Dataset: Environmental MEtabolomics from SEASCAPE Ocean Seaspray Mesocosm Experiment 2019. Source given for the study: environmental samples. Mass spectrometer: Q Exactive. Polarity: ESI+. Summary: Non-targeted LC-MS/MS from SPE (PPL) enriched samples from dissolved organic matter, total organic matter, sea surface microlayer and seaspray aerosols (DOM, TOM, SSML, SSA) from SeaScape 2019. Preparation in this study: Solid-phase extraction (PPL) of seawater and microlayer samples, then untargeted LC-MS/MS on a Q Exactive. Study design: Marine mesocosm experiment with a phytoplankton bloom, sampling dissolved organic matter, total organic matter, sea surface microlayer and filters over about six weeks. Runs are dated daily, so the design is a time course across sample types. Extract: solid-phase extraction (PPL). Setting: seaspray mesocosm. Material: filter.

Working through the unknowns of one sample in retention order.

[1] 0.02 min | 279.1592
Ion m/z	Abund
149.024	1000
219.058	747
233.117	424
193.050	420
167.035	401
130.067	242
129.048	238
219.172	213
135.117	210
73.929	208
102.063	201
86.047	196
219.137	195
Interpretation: C16H23O4+; most likely C16H22O4 as [M+H]+. No structure assigned.
Peaks: 233.117 C14H17O3+; 219.137 C14H19O2+; 193.050 C10H9O4+; 167.035 C8H7O4+; 149.024 C8H5O3+; 135.117 C10H15+
Possible structures for C16H22O4 [M+H]+ (probability): Diisobutyl phthalate, CC(C)COC(=O)c1ccccc1C(=O)OCC(C)C: 0.15; 4-octoxycarbonylbenzoic acid, CCCCCCCCOC(=O)c1ccc(C(=O)O)cc1: 0.06; Octyl hydrogen phthalate, CCCCCCCCOC(=O)c1ccccc1C(=O)O: 0.05; 2-Methyl butyl propyl phthalate, CCCOC(=O)c1ccccc1C(=O)OCC(C)CC: 0.04; none of these: 0.70

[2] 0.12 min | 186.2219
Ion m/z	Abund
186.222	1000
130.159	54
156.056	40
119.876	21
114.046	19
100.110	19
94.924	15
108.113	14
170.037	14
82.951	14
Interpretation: The ion is C12H28N+.

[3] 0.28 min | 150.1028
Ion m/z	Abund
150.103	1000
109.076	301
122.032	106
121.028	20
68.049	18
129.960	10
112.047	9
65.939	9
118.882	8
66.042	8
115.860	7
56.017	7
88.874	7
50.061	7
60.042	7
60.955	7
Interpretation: The ion is C8H12N3+. This scan alone may not settle the call.
Peaks: 150.103 precursor; 109.076 C6H9N2+; 68.049 C4H6N+

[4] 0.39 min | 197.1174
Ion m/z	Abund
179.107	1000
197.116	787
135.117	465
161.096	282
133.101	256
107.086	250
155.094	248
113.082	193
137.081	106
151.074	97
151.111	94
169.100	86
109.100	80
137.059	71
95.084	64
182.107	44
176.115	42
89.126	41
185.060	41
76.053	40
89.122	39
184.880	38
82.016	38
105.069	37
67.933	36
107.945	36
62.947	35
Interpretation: [M+H]+ of C11H16O3; a weak lead is Loliolide, CC1(C)CC(O)CC2(C)OC(=O)C=C12 or something close to it.
Peaks: 197.116 precursor; 179.107 C11H15O2+; 161.096 C11H13O+; 151.111 C10H15O+; 135.117 C10H15+; 133.101 C10H13+; 109.100 C8H13+; 107.086 C8H11+
Possible structures for C11H16O3 [M+H]+ (probability): Loliolide, CC1(C)CC(O)CC2(C)OC(=O)C=C12: 0.41; none of these: 0.59

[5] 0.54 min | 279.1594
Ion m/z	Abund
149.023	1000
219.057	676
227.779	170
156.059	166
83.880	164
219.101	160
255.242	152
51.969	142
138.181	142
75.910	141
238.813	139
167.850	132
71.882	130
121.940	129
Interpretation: The ion is C16H23O4+.

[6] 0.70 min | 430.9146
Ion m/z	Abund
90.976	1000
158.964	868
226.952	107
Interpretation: Reads as salt cluster ion (C6H6O12Na7+).

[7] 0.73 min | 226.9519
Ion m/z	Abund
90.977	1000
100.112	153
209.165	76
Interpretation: Reads as inorganic or metal-containing ion.

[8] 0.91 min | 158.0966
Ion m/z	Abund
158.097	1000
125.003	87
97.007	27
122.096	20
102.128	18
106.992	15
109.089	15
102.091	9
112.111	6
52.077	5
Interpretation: Formula: undetermined. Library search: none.

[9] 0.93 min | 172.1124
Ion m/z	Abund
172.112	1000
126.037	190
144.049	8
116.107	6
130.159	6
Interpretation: Best ion formula, uncertain: C12H14N+. This scan alone may not settle the call.

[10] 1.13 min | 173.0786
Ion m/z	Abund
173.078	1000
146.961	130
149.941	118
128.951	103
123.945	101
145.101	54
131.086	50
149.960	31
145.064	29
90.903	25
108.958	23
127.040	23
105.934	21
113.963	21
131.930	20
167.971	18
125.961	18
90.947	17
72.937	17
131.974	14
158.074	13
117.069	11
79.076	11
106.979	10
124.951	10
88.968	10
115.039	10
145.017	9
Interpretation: Reads as inorganic or metal-containing ion.

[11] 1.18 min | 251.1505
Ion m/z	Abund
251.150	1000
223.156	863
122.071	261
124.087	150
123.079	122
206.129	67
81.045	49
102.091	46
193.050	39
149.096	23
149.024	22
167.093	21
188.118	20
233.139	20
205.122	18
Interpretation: C12H19N4O2+; most likely C12H18N4O2 as [M+H]+. No structure assigned. Likely class: Diazines.
Peaks: 251.150 precursor; 223.156 C11H19N4O+; 206.129 C11H16N3O+; 124.087 C6H10N3+; 123.079 C6H9N3+•; 122.071 C6H8N3+; 102.091 C5H12NO+; 81.045 C4H5N2+
Possible structures for C12H18N4O2 [M+H]+ (probability): CC(=CCCO)N(C=O)Cc1cnc(C)nc1N: 0.30; CCC(=O)C(C)N(C=O)Cc1cnc(C)nc1N (in silico): 0.06; none of these: 0.64

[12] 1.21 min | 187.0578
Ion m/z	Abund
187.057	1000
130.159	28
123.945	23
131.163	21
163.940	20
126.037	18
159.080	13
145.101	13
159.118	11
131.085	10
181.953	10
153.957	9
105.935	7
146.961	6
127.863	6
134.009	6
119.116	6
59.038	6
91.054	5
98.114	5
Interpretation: Reads as inorganic or metal-containing ion. This scan alone may not settle the call.

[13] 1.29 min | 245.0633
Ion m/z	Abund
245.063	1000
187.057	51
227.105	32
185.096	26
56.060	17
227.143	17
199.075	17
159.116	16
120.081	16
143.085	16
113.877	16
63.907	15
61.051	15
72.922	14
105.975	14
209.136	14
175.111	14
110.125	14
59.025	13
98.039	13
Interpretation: Formula: undetermined. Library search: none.

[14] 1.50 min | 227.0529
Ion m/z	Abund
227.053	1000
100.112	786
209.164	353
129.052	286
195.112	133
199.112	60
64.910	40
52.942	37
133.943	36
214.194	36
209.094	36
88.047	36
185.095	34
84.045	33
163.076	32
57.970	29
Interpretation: C8H12NaO6+; most likely C8H12O6 as [M+Na]+. No structure assigned.

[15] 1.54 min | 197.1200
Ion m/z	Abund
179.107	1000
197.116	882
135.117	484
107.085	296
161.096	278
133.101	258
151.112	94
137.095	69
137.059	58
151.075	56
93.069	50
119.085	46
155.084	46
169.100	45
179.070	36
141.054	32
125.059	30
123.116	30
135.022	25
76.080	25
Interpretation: C11H17O3+; most likely C11H16O3 as [M+H]+. No structure assigned.
Peaks: 197.116 precursor; 179.107 C11H15O2+; 161.096 C11H13O+; 151.112 C10H15O+; 151.075 C9H11O2+; 135.117 C10H15+; 133.101 C10H13+; 107.085 C8H11+; 93.069 C7H9+
Possible structures for C11H16O3 [M+H]+ (probability): Loliolide, CC1(C)CC(O)CC2(C)OC(=O)C=C12: 0.29; none of these: 0.71
